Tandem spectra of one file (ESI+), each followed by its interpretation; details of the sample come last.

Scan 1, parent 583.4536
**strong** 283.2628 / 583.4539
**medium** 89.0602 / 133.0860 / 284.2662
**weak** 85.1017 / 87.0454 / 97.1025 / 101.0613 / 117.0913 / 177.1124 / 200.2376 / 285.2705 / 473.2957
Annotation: By mass alone: 117.0913 C6H13O2+, 89.0602 C4H9O2+, 85.1017 C6H13+. Possible markers: 89.0602 (polyethylene glycol unit). No formula scored well. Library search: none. RT 6.7 min.

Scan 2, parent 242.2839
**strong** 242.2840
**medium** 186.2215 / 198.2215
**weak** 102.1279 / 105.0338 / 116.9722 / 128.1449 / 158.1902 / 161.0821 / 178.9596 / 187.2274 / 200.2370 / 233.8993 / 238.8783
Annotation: Neutral losses: C3H6 to 200.2370, C4H8 to 186.2215. The ion is C16H36N+. A better scan would help confirm this. Confidence 0.98. RT 6.8 min.

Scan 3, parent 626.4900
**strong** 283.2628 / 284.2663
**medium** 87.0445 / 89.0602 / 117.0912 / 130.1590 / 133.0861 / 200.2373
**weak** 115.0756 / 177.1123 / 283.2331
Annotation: By mass alone: 117.0912 C6H13O2+, 89.0602 C4H9O2+, 87.0445 C4H7O2+. Possible markers: 89.0602 (polyethylene glycol unit). No formula scored well. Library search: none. RT 6.9 min.

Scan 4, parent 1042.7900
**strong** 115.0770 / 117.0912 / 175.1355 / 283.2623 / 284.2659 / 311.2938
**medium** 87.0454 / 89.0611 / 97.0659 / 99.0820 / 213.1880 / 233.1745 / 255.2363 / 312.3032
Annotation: By mass alone: 117.0912 C6H13O2+. No formula scored well. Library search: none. RT 7.5 min.

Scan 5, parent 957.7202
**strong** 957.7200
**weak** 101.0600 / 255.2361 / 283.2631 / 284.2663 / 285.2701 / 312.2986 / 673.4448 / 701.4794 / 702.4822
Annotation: Ion C52H102NaO13+, likely [M+Na]+ of C52H102O13; structure open. Another ion of the same compound would help confirm this. Confidence 0.75. RT 7.5 min.

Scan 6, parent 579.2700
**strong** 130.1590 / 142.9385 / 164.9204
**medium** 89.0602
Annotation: By mass alone: 130.1590 C8H20N+, 89.0602 C4H9O2+. No formula scored well. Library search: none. RT 7.5 min.

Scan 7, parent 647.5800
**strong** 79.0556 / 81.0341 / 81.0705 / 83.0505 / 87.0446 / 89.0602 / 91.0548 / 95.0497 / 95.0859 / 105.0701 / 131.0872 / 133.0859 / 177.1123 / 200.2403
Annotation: By mass alone: 91.0548 C7H7+, 89.0602 C4H9O2+, 81.0341 C5H5O+. Possible markers: 91.0548 (benzyl or tropylium), 89.0602 (polyethylene glycol unit). No formula scored well. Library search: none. RT 7.7 min.

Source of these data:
Species: Homo sapiens
Mass spectrometer: Q Exactive
Preparation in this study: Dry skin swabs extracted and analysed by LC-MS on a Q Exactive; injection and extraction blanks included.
Sample: clinical group: pre rupture; material: skin swab, left hip (dry swab); time: 2 days since placement
Dataset: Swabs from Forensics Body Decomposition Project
